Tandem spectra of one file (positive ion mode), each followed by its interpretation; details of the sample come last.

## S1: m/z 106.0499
88.0758 16
88.0396 15 C3H6NO2+ (H2O lost)
70.0652 25
64.9274 29
60.0447 100 C2H6NO+ (CH2O2 lost)
53.9632 7
Assignment: Likely SERINE, NC(CO)C(=O)O (C3H7NO3, [M+H]+). This scan alone may not settle the call. It comes off at 8.8 min. CE 57.
Possible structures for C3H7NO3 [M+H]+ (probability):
  79% SERINE, NC(CO)C(=O)O
  21% none of these

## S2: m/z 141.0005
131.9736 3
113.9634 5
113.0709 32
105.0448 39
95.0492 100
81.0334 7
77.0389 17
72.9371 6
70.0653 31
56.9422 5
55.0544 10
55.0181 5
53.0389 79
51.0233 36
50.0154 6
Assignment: Low-mass fragments fit 81.0334 C5H5O+, 77.0389 C6H5+, 55.0181 C3H3O+, 53.0389 C4H5+, 51.0233 C4H3+. Formula: undetermined. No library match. It comes off at 8.8 min. CE 57.

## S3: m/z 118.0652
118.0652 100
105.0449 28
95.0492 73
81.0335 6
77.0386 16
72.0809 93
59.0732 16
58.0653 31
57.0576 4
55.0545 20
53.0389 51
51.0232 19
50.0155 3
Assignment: The ion is C8H8N+. It comes off at 8.8 min. CE 57.

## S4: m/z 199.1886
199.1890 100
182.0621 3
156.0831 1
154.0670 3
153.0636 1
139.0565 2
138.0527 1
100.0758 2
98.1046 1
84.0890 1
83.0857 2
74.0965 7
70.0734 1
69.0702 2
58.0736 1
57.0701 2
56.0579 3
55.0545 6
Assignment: [M+H]+ of C12H23NO; best candidate, uncertain: Azacyclotridecan-2-one, O=C1CCCCCCCCCCCN1. The selected precursor is its M+1 isotope peak. It comes off at 8.8 min. CE 57.

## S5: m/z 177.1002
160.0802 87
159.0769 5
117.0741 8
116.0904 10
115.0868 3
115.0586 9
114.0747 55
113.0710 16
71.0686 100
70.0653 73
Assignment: Low-mass fragments fit 113.0710 C5H9N2O+, 70.0653 C4H8N+. Formula: undetermined. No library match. The spectrum may be mixed. It comes off at 8.8 min. CE 57.

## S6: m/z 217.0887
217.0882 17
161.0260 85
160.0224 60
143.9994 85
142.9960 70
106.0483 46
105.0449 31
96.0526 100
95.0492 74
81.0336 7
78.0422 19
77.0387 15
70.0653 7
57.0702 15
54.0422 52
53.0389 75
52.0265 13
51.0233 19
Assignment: Probably not a sample metabolite as such: magnesium adduct ion, MgC4H16N3O4Na+. It comes off at 8.8 min. CE 57.

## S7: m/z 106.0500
99.0500 8
88.0756 31
88.0392 13 C3H6NO2+ (H2O lost)
70.0653 29
64.9273 29
60.0446 100 C2H6NO+ (CH2O2 lost)
Assignment: Likely SERINE, NC(CO)C(=O)O (C3H7NO3, [M+H]+). Likely class: Carboxylic acids and derivatives. It comes off at 8.9 min. CE 57.
Possible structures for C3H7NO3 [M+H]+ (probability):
  84% SERINE, NC(CO)C(=O)O
  16% none of these

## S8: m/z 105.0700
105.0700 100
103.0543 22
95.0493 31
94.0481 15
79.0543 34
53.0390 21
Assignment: The ion is C8H9+. The spectrum may be mixed. It comes off at 8.9 min. CE 57.

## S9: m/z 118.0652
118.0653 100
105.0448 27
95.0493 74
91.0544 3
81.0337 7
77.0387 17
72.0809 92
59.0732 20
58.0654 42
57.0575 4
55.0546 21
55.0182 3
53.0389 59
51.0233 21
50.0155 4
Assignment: The ion is C8H8N+. It comes off at 8.9 min. CE 57.

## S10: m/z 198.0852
198.0851 100 C6H13N3NaO3+ (precursor)
181.0585 20 C6H10N2NaO3+ (NH3 lost)
155.0793 18 C5H12N2NaO2+ (HNCO lost)
153.0637 36 C5H10N2NaO2+ (CH3NO lost)
138.0527 34 C5H9NNaO2+ (CH4N2O lost)
121.1014 5
97.1012 13
97.0653 4
95.0855 6
93.0697 6
83.0857 19
81.0699 10
79.0543 9
71.0854 4 C5H11+ (CH2N3NaO3 lost)
69.0700 25 C5H9+ (CH4N3NaO3 lost)
67.0544 5 C5H7+ (CH6N3NaO3 lost)
57.0701 17 C4H9+ (C2H4N3NaO3 lost)
55.0546 44 C4H7+ (C2H6N3NaO3 lost)
Assignment: Likely Citrulline, NC(=O)NCCCC(N)C(=O)O (C6H13N3O3, [M+Na]+). Likely class: Carboxylic acids and derivatives. The spectrum may be mixed. It comes off at 8.9 min. CE 57.
Possible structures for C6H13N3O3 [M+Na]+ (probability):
  77% Citrulline, NC(=O)NCCCC(N)C(=O)O
  23% none of these

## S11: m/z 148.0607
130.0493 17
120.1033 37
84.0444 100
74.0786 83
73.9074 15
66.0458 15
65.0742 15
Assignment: Likely glutamic acid, NC(CCC(=O)O)C(=O)O (C5H9NO4, [M+H]+). Some main peaks are unassigned, so the spectrum may be mixed. The spectrum may be mixed. It comes off at 8.9 min. CE 57.

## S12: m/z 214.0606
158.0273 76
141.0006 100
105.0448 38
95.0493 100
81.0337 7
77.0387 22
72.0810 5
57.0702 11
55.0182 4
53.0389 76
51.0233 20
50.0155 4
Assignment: Low-mass fragments fit 105.0448 C6H5N2+, 95.0493 C6H7O+, 81.0337 C5H5O+, 77.0387 C6H5+, 53.0389 C4H5+, 51.0233 C4H3+. Formula: undetermined. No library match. The spectrum may be mixed. It comes off at 8.9 min. CE 57.

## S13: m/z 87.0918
87.0918 100 C4H11N2+ (precursor)
70.0653 45 C4H8N+ (NH3 lost)
59.0607 5 C2H7N2+ (C2H4 lost)
Assignment: [M+H]+ of C4H10N2; best candidate, uncertain: Piperazine, C1CNCCN1. It comes off at 8.9 min. CE 57.
Possible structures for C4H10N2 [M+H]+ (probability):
  69% Piperazine, C1CNCCN1
  4% pyrrolidin-3-amine, NC1CCNC1
  27% none of these

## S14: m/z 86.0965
86.0966 100 C5H12N+ (precursor)
69.0699 26 C5H9+ (NH3 lost)
69.0338 12
58.0655 5 C3H8N+ (C2H4 lost)
57.0576 13
53.0025 5
Assignment: Likely formula C5H11N ([M+H]+, ion C5H12N+). It comes off at 8.9 min. CE 57.
Possible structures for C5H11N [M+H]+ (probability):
  10% Piperidine, C1CCNCC1
  10% 3-methylbutan-1-imine, CC(C)CC=N
  4% 2-methylbutan-1-imine, CCC(C)C=N
  76% none of these

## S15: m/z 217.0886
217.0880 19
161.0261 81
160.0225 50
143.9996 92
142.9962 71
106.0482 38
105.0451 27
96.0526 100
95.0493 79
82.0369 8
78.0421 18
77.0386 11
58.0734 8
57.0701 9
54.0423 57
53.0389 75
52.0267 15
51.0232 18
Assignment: Probably not a sample metabolite as such: magnesium adduct ion, MgC4H16N3O4Na+. It comes off at 8.9 min. CE 57.

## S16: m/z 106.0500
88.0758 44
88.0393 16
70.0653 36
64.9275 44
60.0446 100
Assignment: Likely SERINE, NC(CO)C(=O)O (C3H7NO3, [M+H]+). It comes off at 8.9 min. CE 57.

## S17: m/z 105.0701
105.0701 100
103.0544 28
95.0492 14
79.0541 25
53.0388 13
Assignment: The ion is C8H9+. The spectrum may be mixed. It comes off at 8.9 min. CE 57.

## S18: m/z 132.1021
86.0966 100 C5H12N+ (CH2O2 lost)
69.0698 4 C5H9+ (CH5NO2 lost)
Assignment: Likely formula C6H13NO2 ([M+H]+, ion C6H14NO2+). It comes off at 8.9 min. CE 57.
Possible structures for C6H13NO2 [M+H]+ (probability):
  30% Norleucine, CCCCC(N)C(=O)O
  10% Leucine, CC(C)CC(N)C(=O)O
  60% none of these

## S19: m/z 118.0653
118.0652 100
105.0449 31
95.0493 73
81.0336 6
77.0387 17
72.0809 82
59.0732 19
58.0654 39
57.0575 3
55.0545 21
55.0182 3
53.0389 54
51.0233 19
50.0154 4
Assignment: The ion is C8H8N+. It comes off at 9.0 min. CE 57.

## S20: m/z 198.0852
198.0854 77 C6H13N3NaO3+ (precursor)
181.0595 23 C6H10N2NaO3+ (NH3 lost)
153.0638 28 C5H10N2NaO2+ (CH3NO lost)
138.0527 16 C5H9NNaO2+ (CH4N2O lost)
107.0855 9
100.0757 11 C5H10NO+ (CH3N2NaO2 lost)
97.1011 21
95.0855 13
93.0699 11
86.0603 10 C4H8NO+ (C2H5N2NaO2 lost)
83.0857 52
81.0699 17
79.0542 12
69.0700 46 C5H9+ (CH4N3NaO3 lost)
67.0544 12 C5H7+ (CH6N3NaO3 lost)
57.0702 35 C4H9+ (C2H4N3NaO3 lost)
55.0545 100 C4H7+ (C2H6N3NaO3 lost)
55.0181 11 C3H3O+ (C3H10N3NaO2 lost)
Assignment: Likely Citrulline, NC(=O)NCCCC(N)C(=O)O (C6H13N3O3, [M+Na]+). Likely class: Carboxylic acids and derivatives. The spectrum may be mixed. It comes off at 9.0 min. CE 57.
Possible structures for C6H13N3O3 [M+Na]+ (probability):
  86% Citrulline, NC(=O)NCCCC(N)C(=O)O
  14% none of these

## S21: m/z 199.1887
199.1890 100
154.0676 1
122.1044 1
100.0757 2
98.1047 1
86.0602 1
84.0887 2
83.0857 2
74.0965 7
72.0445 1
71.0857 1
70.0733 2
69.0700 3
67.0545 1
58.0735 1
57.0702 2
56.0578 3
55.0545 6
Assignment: [M+H]+ of C12H23NO; best candidate, uncertain: Azacyclotridecan-2-one, O=C1CCCCCCCCCCCN1. The selected precursor is its M+1 isotope peak. It comes off at 9.0 min. CE 57.

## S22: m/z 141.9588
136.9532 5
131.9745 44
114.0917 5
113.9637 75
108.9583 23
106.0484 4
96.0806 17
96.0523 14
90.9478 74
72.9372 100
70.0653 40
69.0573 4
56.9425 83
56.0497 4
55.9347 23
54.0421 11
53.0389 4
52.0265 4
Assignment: Likely inorganic or metal-containing ion. It comes off at 9.0 min. CE 57.

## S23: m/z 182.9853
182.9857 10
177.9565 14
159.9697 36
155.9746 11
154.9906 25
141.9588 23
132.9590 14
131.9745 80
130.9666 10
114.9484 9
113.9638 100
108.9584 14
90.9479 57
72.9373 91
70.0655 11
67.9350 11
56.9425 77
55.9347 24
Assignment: Likely inorganic or metal-containing ion. It comes off at 9.0 min. CE 57.

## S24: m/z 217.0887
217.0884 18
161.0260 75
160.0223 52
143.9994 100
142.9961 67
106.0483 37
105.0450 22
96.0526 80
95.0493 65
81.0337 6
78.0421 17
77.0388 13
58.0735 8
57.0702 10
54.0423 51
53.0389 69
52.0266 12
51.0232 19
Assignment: Probably not a sample metabolite as such: magnesium adduct ion, MgC4H16N3O4Na+. It comes off at 9.0 min. CE 57.

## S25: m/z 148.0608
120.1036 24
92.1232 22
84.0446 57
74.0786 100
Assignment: Ion formula probably C5H10NO4+. Some main peaks are unassigned, so the spectrum may be mixed. The spectrum may be mixed. It comes off at 9.0 min. CE 57.

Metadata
Source given for the study: Eggerthella lenta
MS platform: Thermo Q Exactive HF hybrid Orbitrap
Run details: time: 56; strain: 2243; time point: TP4; arg group: R; sample: R_2243_TP4i_1
Dataset: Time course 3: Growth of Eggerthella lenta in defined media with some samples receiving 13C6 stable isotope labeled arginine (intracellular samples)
